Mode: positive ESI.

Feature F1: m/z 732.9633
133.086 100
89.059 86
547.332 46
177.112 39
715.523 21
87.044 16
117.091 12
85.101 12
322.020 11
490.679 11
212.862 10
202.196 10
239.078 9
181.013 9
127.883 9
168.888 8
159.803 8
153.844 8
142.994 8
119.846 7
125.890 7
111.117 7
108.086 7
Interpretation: Low-mass fragments fit 117.091 C6H13O2+, 111.117 C8H15+, 89.059 C4H9O2+, 87.044 C4H7O2+, 85.101 C6H13+. Commonly read as 89.059 (polyethylene glycol unit), though other structures fit. Retention time: 12 s. Energy setting: 35.

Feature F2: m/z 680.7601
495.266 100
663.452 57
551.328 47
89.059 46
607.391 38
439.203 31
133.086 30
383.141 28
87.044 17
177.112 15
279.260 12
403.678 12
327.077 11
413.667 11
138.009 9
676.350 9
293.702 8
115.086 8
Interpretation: Low-mass fragments fit 115.086 C5H11N2O+, 89.059 C4H9O2+, 87.044 C4H7O2+. Commonly read as 89.059 (polyethylene glycol unit), though other structures fit. Retention time: 9 s. Energy setting: 35.

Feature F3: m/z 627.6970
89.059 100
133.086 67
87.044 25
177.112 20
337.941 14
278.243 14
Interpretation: Low-mass fragments fit 89.059 C4H9O2+, 87.044 C4H7O2+. Commonly read as 89.059 (polyethylene glycol unit), though other structures fit. Retention time: 80 s. Energy setting: 35.

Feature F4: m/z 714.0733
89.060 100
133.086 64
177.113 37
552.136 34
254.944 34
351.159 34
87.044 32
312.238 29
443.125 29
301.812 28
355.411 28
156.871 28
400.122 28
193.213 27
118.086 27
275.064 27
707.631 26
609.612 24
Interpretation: Low-mass fragments fit 118.086 C5H12NO2+, 87.044 C4H7O2+. Retention time: 82 s. Energy setting: 35.

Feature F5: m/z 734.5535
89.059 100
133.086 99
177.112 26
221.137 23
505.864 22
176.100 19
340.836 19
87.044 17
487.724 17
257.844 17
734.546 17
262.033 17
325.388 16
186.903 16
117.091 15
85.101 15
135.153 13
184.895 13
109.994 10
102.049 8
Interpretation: Low-mass fragments fit 117.091 C6H13O2+, 89.059 C4H9O2+, 87.044 C4H7O2+, 85.101 C6H13+. Commonly read as 89.059 (polyethylene glycol unit), though other structures fit. The spectrum may be mixed. Retention time: 67 s. Energy setting: 35.

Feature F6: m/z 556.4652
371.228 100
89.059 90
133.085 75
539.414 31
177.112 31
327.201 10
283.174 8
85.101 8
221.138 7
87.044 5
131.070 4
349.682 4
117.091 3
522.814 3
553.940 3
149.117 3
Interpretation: Low-mass fragments fit 89.059 C4H9O2+, 85.101 C6H13+. Commonly read as 89.059 (polyethylene glycol unit), though other structures fit. Retention time: 8 s. Energy setting: 35.

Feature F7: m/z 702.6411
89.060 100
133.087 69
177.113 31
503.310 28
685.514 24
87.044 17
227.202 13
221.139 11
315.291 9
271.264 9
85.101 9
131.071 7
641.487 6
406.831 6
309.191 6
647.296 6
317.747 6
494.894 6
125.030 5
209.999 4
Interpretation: Low-mass fragments fit 89.060 C4H9O2+, 87.044 C4H7O2+, 85.101 C6H13+. Commonly read as 89.060 (polyethylene glycol unit), though other structures fit. Retention time: 5 s. Energy setting: 35.

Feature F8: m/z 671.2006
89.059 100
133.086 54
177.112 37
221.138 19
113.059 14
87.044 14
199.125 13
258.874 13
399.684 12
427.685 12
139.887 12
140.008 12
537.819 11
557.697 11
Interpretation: Low-mass fragments fit 113.059 C6H9O2+, 89.059 C4H9O2+, 87.044 C4H7O2+. Commonly read as 89.059 (polyethylene glycol unit), though other structures fit. Retention time: 81 s. Energy setting: 35.

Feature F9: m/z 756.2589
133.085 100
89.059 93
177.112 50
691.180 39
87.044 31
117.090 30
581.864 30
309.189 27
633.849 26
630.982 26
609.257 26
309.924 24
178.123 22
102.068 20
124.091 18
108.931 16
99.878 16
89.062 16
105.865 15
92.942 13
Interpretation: Low-mass fragments fit 117.090 C6H13O2+, 89.059 C4H9O2+, 87.044 C4H7O2+. Commonly read as 89.059 (polyethylene glycol unit), though other structures fit. Retention time: 73 s. Energy setting: 35.

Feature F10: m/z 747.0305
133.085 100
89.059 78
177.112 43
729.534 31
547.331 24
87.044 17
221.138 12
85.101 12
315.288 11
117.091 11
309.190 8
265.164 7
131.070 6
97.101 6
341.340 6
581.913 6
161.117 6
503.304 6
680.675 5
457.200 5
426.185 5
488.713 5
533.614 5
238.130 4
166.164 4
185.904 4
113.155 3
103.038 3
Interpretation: Low-mass fragments fit 161.117 C8H17O3+, 131.070 C6H11O3+, 117.091 C6H13O2+, 97.101 C7H13+, 89.059 C4H9O2+, 87.044 C4H7O2+, 85.101 C6H13+. Commonly read as 89.059 (polyethylene glycol unit), though other structures fit. Retention time: 28 s. Energy setting: 35.

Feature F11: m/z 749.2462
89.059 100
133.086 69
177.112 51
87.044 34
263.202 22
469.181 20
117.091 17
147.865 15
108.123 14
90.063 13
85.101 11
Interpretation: Low-mass fragments fit 117.091 C6H13O2+, 89.059 C4H9O2+, 87.044 C4H7O2+, 85.101 C6H13+. Commonly read as 89.059 (polyethylene glycol unit), though other structures fit. Retention time: 77 s. Energy setting: 35.

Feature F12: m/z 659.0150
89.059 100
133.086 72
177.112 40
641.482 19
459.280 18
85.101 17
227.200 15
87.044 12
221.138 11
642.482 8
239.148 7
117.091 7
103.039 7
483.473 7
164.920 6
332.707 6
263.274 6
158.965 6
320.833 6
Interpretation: Low-mass fragments fit 117.091 C6H13O2+, 103.039 C4H7O3+, 89.059 C4H9O2+, 87.044 C4H7O2+, 85.101 C6H13+. Commonly read as 89.059 (polyethylene glycol unit), though other structures fit. Retention time: 55 s. Energy setting: 35.

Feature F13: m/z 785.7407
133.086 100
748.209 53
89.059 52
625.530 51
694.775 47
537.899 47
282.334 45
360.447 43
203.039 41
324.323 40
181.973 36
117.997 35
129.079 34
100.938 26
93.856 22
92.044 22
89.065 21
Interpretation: Low-mass fragments fit 89.059 C4H9O2+. Commonly read as 89.059 (polyethylene glycol unit), though other structures fit. Retention time: 82 s. Energy setting: 35.

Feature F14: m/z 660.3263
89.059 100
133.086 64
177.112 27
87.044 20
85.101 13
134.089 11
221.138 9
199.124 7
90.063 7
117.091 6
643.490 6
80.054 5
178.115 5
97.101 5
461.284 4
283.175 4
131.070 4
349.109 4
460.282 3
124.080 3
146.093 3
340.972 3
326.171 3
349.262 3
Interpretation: Low-mass fragments fit 117.091 C6H13O2+, 89.059 C4H9O2+, 87.044 C4H7O2+, 85.101 C6H13+. Commonly read as 89.059 (polyethylene glycol unit), though other structures fit. Retention time: 78 s. Energy setting: 35.

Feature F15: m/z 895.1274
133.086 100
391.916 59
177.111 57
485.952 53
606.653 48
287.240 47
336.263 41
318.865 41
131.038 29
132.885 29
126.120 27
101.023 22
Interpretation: Low-mass fragments fit 101.023 C4H5O3+. Retention time: 82 s. Energy setting: 35.

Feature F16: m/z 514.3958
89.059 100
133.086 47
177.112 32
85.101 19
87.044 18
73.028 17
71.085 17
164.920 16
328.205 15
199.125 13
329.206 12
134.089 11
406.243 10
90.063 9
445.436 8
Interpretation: Ion C25H56NO9+, likely [M+NH4]+ of C25H52O9; structure open. A better scan would help confirm this. Retention time: 8 s. Energy setting: 35.
Annotated peaks: 71.085 C5H11+ | 73.028 C3H5O2+ | 85.101 C6H13+ | 87.044 C4H7O2+ | 89.059 C4H9O2+ | 177.112 C8H17O4+
Chance of each structure for C25H52O9 [M+NH4]+: CCCCCCCCCOCCOCCOCCOCCOCCOCCOCCOCCO 0.39 | not listed 0.61

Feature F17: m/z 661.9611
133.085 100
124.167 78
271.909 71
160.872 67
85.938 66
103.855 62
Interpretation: Likely inorganic or metal-containing ion. Retention time: 13 s. Energy setting: 35.

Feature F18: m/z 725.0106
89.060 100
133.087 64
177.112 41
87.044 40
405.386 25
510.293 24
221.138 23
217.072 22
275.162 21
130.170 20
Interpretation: Low-mass fragments fit 89.060 C4H9O2+, 87.044 C4H7O2+. Commonly read as 89.060 (polyethylene glycol unit), though other structures fit. Retention time: 26 s. Energy setting: 35.

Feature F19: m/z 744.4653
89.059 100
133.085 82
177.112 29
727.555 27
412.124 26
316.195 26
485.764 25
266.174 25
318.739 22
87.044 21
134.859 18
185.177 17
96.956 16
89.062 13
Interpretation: Low-mass fragments fit 89.059 C4H9O2+, 87.044 C4H7O2+. Commonly read as 89.059 (polyethylene glycol unit), though other structures fit. Retention time: 76 s. Energy setting: 35.

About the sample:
Species: Homo sapiens
Acquired on: Obitrap ID-X Tribrid
Run details: method: reversed-phase C18, positive ESI, lipidomics; time: 219 days post-mortem; decomposition stage: Skeletonised; material: tibial bone; clinical group: deceased body donor
Project: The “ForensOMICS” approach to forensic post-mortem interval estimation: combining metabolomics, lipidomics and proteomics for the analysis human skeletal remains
